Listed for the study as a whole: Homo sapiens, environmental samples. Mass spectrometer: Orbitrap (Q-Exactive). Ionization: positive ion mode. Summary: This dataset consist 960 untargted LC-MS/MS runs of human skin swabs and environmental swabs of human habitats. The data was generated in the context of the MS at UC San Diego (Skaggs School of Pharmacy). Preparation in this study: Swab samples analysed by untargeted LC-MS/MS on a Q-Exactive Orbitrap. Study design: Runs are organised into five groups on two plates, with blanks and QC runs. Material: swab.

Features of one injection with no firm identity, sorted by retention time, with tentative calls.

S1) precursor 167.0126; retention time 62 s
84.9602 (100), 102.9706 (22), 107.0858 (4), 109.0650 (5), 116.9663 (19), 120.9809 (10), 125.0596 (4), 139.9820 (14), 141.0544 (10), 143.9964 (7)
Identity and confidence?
Reads as inorganic or metal-containing ion.

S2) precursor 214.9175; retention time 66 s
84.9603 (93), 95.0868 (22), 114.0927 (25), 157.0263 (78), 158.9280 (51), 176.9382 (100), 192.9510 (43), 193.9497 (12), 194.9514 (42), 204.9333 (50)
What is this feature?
Reads as inorganic or metal-containing ion.

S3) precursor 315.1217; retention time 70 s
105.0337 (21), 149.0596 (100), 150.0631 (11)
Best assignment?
[M+H]+ of C18H18O5; probably Diethylene glycol dibenzoate, O=C(OCCOCCOC(=O)c1ccccc1)c1ccccc1 or a near isomer.
Chance of each structure for C18H18O5 [M+H]+: Diethylene glycol dibenzoate, O=C(OCCOCCOC(=O)c1ccccc1)c1ccccc1 0.42; not listed 0.58
Peak formulas, by exact mass: 105.0337 C7H5O+; 149.0596 C9H9O2+ loss of C9H10O3

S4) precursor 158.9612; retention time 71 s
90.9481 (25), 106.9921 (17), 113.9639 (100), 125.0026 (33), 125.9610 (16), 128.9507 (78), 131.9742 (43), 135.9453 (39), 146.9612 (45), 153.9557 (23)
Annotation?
Reads as inorganic or metal-containing ion.

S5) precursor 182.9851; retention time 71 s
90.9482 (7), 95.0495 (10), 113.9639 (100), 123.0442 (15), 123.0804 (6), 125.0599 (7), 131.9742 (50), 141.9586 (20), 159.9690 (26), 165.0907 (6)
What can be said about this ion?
Probably not a sample metabolite as such: iron adduct ion, FeC5H7N2O2+.

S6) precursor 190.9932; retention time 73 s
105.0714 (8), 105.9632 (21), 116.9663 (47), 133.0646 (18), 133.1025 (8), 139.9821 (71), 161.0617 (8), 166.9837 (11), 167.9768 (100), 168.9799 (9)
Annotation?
Reads as inorganic or metal-containing ion.

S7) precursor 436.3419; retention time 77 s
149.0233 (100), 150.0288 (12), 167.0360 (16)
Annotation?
Composition C26H46NO4+; not identified further. This scan alone may not settle the call.
Chance of each structure for C26H42O4 [M+NH4]+: Dinonyl phthalate, CCCCCCCCCOC(=O)c1ccccc1C(=O)OCCCCCCCCC 0.13; 2-octadecoxycarbonylbenzoic acid, CCCCCCCCCCCCCCCCCCOC(=O)c1ccccc1C(=O)O 0.06; 2-(16-methylheptadecan-7-yloxycarbonyl)benzoic acid, CCCCCCC(CCCCCCCCC(C)C)OC(=O)c1ccccc1C(=O)O 0.05; 2-(2-methylheptadecan-4-yloxycarbonyl)benzoic acid, CCCCCCCCCCCCCC(CC(C)C)OC(=O)c1ccccc1C(=O)O 0.04; Octyl decyl phthalate, CCCCCCCCCCOC(=O)c1ccccc1C(=O)OCCCCCCCC 0.03; not listed 0.69
Peak formulas, by exact mass: 149.0233 C8H5O3+

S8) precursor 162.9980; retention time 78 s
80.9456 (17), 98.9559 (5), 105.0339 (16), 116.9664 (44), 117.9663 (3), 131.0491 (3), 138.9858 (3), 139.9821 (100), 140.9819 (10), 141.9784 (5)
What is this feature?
Reads as inorganic or metal-containing ion.

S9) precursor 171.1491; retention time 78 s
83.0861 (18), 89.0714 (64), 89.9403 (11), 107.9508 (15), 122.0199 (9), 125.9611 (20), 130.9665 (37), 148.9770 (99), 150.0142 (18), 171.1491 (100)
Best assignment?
Best ion formula, uncertain: C9H19N2O+. This scan alone may not settle the call. Some main peaks are unassigned, so the spectrum may be mixed.

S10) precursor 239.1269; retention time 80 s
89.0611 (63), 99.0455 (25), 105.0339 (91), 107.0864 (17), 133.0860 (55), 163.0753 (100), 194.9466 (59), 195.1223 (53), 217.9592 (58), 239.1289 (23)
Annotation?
Best ion formula, uncertain: C13H19O4+. This scan alone may not settle the call.

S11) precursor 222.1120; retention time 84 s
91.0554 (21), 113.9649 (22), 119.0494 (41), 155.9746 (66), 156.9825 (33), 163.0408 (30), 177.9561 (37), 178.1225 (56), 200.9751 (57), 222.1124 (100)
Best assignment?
Best ion formula, uncertain: C12H16NO3+. Some main peaks are unassigned, so the spectrum may be mixed.

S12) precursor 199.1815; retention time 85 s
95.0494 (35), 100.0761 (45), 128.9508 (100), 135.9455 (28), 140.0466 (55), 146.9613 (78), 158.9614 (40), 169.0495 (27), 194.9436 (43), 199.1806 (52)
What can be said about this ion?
Fragments with one fitting formula: 100.0761 C5H10NO+.

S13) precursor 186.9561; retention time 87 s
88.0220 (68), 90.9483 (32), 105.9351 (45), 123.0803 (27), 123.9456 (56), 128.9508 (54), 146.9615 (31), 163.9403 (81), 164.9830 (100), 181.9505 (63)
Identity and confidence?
Reads as inorganic or metal-containing ion.

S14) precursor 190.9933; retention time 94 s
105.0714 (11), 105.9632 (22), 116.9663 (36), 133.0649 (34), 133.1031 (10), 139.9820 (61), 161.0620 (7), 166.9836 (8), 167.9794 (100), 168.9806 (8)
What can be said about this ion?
Reads as inorganic or metal-containing ion.

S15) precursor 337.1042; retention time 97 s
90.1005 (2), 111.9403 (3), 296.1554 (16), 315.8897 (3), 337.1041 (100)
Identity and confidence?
Composition C18H18NaO5+; not identified further. Another ion of the same compound would help confirm this.

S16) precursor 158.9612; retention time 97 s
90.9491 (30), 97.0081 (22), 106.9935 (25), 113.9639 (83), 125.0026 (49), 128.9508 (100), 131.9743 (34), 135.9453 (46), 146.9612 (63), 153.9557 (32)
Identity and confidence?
Reads as inorganic or metal-containing ion.

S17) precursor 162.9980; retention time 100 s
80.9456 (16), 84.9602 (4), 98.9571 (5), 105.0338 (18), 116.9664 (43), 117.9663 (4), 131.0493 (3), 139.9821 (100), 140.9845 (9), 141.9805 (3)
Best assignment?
Reads as inorganic or metal-containing ion.

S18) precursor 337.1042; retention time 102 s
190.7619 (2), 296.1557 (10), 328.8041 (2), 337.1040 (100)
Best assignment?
Composition C18H18NaO5+; not identified further. Another ion of the same compound would help confirm this.

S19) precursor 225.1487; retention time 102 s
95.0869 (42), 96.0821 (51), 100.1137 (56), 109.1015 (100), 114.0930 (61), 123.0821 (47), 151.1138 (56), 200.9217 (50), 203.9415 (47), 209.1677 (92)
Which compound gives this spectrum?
C13H21O3+; most likely C13H20O3 as [M+H]+. No structure assigned. Some main peaks are unassigned, so the spectrum may be mixed.

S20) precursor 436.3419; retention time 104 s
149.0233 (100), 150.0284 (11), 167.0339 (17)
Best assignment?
C26H46NO4+; most likely C26H42O4 as [M+NH4]+. No structure assigned. Class: Benzene and substituted derivatives.
Chance of each structure for C26H42O4 [M+NH4]+: Dinonyl phthalate, CCCCCCCCCOC(=O)c1ccccc1C(=O)OCCCCCCCCC 0.10; dinonan-2-yl benzene-1,3-dicarboxylate, CCCCCCCC(C)OC(=O)c1cccc(C(=O)OC(C)CCCCCCC)c1 0.03; Di(2,6-dimethyl-4-heptyl) phthalate, CC(C)CC(CC(C)C)OC(=O)c1ccccc1C(=O)OC(CC(C)C)CC(C)C 0.03; not listed 0.84
Peak formulas, by exact mass: 149.0233 C8H5O3+; 167.0339 C8H7O4+

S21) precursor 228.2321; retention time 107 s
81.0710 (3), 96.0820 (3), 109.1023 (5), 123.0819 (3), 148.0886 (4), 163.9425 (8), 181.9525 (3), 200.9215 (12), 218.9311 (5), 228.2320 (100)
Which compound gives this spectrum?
Reads as inorganic or metal-containing ion. This scan alone may not settle the call.

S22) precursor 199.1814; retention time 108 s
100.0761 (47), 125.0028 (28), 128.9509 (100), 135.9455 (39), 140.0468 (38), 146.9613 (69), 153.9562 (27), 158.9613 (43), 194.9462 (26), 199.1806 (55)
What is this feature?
Best ion formula, uncertain: C11H23N2O+. This spectrum alone may not be enough to confirm it. Some main peaks are unassigned, so the spectrum may be mixed.

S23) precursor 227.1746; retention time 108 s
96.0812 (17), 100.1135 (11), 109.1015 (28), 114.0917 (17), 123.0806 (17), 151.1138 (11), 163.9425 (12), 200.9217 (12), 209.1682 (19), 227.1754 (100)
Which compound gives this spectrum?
Best ion formula, uncertain: C12H23N2O2+. This scan alone may not settle the call.
Peak formulas, by exact mass: 96.0812 C6H10N+ loss of C6H13NO2; 109.1015 C8H13+ loss of C4H10N2O2; 114.0917 C6H12NO+ loss of C6H11NO; 123.0806 C8H11O+ loss of C4H12N2O; 227.1754 precursor

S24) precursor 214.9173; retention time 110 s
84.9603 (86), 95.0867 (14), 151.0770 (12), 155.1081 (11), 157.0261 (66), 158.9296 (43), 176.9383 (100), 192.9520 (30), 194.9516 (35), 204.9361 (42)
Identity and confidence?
Reads as inorganic or metal-containing ion.

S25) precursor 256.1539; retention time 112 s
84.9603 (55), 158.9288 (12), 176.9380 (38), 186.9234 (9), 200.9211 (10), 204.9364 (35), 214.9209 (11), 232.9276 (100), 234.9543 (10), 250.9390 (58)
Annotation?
Reads as inorganic or metal-containing ion.

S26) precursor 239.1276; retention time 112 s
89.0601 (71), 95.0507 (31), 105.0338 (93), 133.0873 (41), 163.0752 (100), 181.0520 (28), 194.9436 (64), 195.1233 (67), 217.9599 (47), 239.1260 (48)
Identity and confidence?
Best ion formula, uncertain: C13H19O4+. This spectrum alone may not be enough to confirm it.
Peak formulas, by exact mass: 89.0601 C4H9O2+ loss of C9H10O2; 105.0338 C7H5O+ loss of C6H14O3; 133.0873 C6H13O3+ loss of C7H6O; 163.0752 C10H11O2+ loss of C3H8O2; 239.1260 precursor

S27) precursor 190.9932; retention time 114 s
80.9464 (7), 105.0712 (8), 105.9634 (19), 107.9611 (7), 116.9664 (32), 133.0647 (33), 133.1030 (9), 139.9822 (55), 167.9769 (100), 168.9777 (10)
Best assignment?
Reads as inorganic or metal-containing ion.

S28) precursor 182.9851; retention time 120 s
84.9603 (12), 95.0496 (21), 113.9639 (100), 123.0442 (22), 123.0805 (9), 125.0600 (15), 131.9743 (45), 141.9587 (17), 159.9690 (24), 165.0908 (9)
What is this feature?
Probably not a sample metabolite as such: iron adduct ion, FeC5H7N2O2+.

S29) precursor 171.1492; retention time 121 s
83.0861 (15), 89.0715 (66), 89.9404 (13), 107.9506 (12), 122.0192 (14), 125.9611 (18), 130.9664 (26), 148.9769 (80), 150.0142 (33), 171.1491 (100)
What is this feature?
Best ion formula, uncertain: C9H19N2O+. Some main peaks are unassigned, so the spectrum may be mixed.

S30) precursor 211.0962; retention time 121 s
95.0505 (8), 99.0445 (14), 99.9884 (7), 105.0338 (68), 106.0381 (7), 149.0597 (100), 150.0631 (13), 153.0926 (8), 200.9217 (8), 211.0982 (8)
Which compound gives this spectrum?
[M+H]+ of C11H14O4; a weak lead is 2-(2-Hydroxyethoxy)ethyl benzoate, O=C(OCCOCCO)c1ccccc1 or something close to it. Class: Benzene and substituted derivatives.
Chance of each structure for C11H14O4 [M+H]+: 2-(2-Hydroxyethoxy)ethyl benzoate, O=C(OCCOCCO)c1ccccc1 0.43; not listed 0.57
Peak formulas, by exact mass: 99.0445 C5H7O2+ loss of C6H8O2; 105.0338 C7H5O+ loss of C4H10O3; 149.0597 C9H9O2+ loss of C2H6O2; 211.0982 precursor
